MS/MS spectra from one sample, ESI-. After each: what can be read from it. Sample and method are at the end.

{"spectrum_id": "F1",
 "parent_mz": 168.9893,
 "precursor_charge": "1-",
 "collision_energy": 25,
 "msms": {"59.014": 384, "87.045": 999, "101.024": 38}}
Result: Unknown. tR 757 s.

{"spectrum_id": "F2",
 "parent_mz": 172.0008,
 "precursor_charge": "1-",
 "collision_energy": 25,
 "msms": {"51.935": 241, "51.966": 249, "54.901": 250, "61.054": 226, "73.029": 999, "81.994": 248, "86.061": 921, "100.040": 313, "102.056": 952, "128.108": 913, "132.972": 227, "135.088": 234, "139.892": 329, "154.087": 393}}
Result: No annotation. tR 753 s.

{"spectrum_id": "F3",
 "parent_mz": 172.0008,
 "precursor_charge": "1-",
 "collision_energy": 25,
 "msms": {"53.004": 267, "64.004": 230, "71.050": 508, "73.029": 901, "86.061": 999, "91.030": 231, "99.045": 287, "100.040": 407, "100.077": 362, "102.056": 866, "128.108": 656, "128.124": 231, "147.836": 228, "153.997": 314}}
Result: No annotation. tR 753 s.

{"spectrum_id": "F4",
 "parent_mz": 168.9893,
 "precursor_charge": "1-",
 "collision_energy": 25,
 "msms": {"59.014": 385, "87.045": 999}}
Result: No confident match or formula. tR 750 s.

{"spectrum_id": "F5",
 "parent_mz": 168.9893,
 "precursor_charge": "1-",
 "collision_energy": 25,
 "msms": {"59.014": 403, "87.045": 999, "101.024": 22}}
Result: No confident match or formula. tR 756 s.

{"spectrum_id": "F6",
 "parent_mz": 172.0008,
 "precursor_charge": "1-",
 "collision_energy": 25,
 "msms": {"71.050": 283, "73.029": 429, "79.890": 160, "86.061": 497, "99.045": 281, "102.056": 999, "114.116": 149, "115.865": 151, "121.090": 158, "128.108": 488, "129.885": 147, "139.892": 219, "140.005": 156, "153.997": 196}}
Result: Unassigned. tR 752 s.

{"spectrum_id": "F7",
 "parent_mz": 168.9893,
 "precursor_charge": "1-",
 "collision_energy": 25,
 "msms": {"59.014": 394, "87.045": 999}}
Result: No annotation. tR 755 s.

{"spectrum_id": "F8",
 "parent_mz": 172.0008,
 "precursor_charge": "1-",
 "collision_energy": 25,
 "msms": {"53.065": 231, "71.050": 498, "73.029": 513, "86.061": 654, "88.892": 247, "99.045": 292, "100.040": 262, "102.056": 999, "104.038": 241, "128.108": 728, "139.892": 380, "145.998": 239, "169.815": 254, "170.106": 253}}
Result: No confident match or formula. tR 755 s.

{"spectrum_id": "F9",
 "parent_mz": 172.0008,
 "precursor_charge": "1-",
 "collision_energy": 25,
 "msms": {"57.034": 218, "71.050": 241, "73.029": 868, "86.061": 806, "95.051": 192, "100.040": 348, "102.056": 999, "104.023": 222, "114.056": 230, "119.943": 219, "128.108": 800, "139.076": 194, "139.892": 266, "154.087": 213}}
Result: Not annotated. tR 750 s.

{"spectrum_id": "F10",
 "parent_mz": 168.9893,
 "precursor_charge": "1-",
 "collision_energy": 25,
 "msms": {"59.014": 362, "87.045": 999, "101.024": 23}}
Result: Not annotated. tR 751 s.

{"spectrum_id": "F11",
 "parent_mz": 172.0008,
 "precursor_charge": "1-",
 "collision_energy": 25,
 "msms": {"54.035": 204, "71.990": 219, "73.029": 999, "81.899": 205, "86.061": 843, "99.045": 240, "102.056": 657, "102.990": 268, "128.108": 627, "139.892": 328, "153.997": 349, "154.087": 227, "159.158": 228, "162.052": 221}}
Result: Unassigned. tR 758 s.

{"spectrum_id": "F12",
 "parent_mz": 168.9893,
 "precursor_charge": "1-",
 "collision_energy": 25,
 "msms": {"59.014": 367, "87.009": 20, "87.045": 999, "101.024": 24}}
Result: No confident match or formula. tR 751 s.

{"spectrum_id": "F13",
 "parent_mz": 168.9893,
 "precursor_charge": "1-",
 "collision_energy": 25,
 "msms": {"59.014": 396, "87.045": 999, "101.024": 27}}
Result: No annotation. tR 757 s.

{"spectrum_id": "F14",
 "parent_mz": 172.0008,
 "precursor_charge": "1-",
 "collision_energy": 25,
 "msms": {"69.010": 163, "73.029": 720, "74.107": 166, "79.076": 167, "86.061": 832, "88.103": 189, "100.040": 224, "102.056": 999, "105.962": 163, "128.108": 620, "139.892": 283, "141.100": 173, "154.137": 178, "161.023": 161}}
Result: Unassigned. tR 756 s.

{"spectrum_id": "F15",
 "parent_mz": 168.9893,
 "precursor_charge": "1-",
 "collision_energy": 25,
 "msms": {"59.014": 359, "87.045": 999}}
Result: No confident match or formula. tR 754 s.

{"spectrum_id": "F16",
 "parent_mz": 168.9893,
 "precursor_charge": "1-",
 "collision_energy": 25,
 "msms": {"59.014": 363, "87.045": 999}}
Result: No confident match or formula. tR 752 s.

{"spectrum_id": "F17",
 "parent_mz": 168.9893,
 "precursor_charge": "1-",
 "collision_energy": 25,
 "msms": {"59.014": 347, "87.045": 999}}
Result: Not annotated. tR 756 s.

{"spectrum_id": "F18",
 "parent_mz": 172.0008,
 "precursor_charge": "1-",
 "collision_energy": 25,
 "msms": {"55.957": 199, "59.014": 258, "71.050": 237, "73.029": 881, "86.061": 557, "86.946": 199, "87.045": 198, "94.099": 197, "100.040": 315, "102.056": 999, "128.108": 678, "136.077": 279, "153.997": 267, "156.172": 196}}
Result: Not annotated. tR 751 s.

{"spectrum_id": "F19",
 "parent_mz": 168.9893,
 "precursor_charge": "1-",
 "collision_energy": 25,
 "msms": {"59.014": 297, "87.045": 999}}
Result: Unknown. tR 758 s.

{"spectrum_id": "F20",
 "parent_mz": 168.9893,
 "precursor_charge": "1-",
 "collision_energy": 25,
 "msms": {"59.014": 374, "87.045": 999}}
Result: No annotation. tR 754 s.

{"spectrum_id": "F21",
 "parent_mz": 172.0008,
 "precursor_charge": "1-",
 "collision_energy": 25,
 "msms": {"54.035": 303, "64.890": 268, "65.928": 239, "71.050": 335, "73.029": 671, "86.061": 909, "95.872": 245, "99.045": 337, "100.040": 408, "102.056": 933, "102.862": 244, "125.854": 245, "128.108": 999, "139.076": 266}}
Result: No confident match or formula. tR 755 s.

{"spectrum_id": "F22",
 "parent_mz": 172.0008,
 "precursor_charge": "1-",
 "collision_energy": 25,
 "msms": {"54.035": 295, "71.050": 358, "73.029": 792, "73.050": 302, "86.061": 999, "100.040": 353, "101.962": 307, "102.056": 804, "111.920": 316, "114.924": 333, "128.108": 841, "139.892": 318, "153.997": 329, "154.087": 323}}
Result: Not annotated. tR 754 s.

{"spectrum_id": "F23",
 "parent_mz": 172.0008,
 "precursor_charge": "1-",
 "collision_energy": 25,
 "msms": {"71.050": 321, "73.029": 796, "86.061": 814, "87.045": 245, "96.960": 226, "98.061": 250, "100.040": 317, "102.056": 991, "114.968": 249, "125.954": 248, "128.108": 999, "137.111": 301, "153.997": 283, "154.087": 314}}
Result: No confident match or formula. tR 756 s.

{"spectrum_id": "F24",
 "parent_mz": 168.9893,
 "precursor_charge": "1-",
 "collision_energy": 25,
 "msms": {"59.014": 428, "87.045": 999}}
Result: Unassigned. tR 753 s.

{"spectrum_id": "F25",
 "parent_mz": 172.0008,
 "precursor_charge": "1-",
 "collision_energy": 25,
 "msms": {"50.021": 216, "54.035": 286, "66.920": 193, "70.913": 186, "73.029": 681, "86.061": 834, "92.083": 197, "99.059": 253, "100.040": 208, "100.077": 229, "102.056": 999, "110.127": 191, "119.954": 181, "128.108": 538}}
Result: No annotation. tR 754 s.

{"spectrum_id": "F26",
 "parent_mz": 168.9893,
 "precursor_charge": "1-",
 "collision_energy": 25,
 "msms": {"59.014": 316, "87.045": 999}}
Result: Unassigned. tR 753 s.

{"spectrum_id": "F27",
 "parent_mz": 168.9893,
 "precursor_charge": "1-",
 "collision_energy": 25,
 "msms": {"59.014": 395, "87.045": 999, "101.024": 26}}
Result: Not annotated. tR 758 s.

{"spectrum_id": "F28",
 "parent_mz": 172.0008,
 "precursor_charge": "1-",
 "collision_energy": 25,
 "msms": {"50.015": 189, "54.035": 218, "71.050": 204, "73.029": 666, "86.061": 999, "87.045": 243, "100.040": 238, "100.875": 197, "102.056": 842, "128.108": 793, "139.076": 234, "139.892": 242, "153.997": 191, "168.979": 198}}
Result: Unknown. tR 757 s.

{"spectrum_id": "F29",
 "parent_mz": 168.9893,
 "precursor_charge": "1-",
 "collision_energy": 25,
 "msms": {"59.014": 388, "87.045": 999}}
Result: Unassigned. tR 755 s.

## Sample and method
Acquired on: Thermo Scientific Orbitrap Fusion
Run details: run type: blank
Study: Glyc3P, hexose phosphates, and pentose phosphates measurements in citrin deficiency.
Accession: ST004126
